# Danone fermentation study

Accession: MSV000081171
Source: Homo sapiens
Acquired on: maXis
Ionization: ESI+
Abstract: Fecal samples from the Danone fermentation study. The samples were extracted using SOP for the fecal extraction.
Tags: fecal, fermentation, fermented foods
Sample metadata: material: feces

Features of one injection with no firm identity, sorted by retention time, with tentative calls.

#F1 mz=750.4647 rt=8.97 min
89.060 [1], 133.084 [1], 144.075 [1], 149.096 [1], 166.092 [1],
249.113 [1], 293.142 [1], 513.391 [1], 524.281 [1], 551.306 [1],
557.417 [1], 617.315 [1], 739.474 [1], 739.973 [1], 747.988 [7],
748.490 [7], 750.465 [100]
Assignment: Small ions: 149.096 C10H13O+, 89.060 C4H9O2+.

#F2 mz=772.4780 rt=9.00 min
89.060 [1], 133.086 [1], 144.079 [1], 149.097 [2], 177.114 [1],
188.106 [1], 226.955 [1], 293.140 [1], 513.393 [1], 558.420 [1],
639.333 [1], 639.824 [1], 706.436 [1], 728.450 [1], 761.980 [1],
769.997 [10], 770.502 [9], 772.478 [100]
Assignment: Small ions: 149.097 C10H13O+, 133.086 C6H13O3+, 89.060 C4H9O2+.

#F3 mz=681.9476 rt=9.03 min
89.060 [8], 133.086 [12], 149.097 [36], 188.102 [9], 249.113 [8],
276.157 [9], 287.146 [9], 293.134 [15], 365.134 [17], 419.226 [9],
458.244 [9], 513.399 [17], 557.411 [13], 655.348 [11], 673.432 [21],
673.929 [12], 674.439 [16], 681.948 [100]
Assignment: Small ions: 149.097 C10H13O+, 89.060 C4H9O2+. Often a marker: 89.060 (polyethylene glycol unit); isomers are possible.

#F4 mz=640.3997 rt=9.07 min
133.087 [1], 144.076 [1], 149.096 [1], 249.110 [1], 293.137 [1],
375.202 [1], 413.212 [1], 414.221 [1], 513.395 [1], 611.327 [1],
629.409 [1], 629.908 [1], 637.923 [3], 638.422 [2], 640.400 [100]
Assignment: Small ions: 149.096 C10H13O+, 144.076 C5H10N3O2+, 133.087 C6H13O3+. Often a marker: 133.087 (polyethylene glycol unit); isomers are possible.

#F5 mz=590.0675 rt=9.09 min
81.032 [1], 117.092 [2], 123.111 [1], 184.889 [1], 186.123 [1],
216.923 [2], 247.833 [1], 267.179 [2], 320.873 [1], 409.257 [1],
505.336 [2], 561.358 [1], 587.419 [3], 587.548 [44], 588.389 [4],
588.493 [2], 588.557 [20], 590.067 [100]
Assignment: Reads as inorganic or metal-containing ion. A better scan would help confirm this.

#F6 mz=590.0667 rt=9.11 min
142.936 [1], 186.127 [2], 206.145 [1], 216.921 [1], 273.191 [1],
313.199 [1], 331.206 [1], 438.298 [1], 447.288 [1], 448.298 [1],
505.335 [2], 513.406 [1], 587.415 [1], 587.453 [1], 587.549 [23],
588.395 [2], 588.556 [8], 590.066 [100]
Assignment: Reads as inorganic or metal-containing ion. A better scan would help confirm this.

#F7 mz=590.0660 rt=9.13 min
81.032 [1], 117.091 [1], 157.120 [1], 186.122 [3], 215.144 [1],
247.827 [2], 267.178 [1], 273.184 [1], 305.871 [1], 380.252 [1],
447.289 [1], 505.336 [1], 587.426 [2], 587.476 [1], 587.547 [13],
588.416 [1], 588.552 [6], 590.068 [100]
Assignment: Reads as inorganic or metal-containing ion.

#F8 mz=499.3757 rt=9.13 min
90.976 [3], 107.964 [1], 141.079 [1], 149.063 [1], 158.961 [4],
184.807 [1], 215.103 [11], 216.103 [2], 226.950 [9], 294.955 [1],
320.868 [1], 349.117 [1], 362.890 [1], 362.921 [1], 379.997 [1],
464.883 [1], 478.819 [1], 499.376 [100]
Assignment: Tentative composition C30H52NaO4+. A better scan would help confirm this.

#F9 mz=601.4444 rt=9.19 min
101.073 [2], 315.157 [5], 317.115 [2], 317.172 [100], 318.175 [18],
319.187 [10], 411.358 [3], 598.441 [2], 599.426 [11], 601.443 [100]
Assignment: Tentative composition C37H61O6+. A better scan would help confirm this.

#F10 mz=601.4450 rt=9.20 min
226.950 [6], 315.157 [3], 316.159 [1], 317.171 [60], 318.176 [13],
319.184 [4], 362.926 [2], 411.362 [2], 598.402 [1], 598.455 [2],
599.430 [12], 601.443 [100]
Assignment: Tentative composition C37H61O6+. A better scan would help confirm this.

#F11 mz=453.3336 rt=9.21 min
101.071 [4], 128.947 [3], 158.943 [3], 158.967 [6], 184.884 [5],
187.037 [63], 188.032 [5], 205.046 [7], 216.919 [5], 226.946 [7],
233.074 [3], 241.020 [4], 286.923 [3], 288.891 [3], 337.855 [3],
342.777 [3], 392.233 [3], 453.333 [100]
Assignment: Tentative composition C30H45O3+. A better scan would help confirm this.

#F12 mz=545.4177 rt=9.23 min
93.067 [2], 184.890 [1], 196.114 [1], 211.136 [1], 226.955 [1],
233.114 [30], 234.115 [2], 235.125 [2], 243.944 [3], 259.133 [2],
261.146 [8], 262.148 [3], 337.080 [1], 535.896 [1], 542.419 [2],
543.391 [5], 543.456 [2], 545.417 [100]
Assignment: Tentative composition C34H57O5+. A better scan would help confirm this.

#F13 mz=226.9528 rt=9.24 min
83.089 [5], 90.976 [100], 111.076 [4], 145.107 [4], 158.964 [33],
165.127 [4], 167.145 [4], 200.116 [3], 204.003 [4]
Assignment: Probably not a sample metabolite as such: salt cluster ion, C3HO4F3Na3+.

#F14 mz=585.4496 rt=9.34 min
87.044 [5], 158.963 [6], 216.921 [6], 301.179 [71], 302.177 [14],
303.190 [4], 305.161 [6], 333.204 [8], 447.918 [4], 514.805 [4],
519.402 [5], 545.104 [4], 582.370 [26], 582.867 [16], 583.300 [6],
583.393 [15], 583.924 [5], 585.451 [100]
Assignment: Tentative composition C37H61O5+.

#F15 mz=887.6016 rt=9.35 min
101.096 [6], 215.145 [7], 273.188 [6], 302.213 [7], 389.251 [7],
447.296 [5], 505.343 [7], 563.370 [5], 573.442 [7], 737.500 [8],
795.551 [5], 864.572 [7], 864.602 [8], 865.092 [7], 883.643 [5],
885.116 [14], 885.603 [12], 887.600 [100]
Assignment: Small ions: 101.096 C6H13O+.

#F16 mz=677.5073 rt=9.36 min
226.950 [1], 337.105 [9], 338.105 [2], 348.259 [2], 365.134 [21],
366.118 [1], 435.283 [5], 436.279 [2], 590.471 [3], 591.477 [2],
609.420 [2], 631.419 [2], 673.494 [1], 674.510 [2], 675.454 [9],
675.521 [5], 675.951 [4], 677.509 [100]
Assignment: Composition C37H70N2NaO7+; not identified further. Another ion of the same compound would help confirm this.

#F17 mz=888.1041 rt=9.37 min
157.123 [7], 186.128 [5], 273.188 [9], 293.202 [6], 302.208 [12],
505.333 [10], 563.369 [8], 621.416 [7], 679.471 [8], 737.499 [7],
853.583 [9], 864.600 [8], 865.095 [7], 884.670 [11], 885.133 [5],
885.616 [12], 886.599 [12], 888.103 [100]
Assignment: Small ions: 157.123 C9H17O2+.

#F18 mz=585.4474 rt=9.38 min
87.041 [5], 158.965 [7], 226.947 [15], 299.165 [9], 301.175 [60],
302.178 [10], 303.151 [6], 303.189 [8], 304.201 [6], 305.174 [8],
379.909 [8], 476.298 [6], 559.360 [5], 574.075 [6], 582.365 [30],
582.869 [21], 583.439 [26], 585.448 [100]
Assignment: Tentative composition C37H61O5+. A better scan would help confirm this.

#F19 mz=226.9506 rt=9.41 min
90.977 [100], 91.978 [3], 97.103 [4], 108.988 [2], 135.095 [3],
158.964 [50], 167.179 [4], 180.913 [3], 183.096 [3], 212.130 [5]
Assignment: Reads as inorganic or metal-containing ion.

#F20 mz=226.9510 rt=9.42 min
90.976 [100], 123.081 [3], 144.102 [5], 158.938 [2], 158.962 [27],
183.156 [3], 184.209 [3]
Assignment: Probably not a sample metabolite as such: salt cluster ion, C3H3O6Na4+.

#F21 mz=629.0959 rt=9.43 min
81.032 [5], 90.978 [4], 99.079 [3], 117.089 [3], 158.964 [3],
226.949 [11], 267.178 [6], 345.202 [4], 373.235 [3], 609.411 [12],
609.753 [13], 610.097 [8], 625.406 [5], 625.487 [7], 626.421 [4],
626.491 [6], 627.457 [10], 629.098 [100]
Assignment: Reads as inorganic or metal-containing ion. A better scan would help confirm this.

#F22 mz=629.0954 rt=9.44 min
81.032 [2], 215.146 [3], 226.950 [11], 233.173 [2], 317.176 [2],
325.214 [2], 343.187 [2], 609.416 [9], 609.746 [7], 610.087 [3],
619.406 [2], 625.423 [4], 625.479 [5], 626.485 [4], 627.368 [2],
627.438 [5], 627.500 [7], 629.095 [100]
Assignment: Reads as inorganic or metal-containing ion. A better scan would help confirm this.

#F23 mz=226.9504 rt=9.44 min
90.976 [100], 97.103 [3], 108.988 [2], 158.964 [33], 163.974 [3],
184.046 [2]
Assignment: Probably not a sample metabolite as such: salt cluster ion, C3H3O6Na4+. A better scan would help confirm this.

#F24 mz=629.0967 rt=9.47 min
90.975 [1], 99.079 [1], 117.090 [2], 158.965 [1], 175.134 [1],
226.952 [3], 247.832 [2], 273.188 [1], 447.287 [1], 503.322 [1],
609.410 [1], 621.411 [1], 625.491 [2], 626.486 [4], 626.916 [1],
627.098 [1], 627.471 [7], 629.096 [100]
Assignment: Reads as inorganic or metal-containing ion. A better scan would help confirm this.

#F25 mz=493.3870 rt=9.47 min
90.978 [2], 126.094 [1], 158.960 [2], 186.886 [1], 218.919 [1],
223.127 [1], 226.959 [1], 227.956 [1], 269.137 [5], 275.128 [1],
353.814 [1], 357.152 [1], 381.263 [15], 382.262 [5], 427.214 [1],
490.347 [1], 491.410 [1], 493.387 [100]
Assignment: Tentative composition C28H54NaO5+. A better scan would help confirm this.
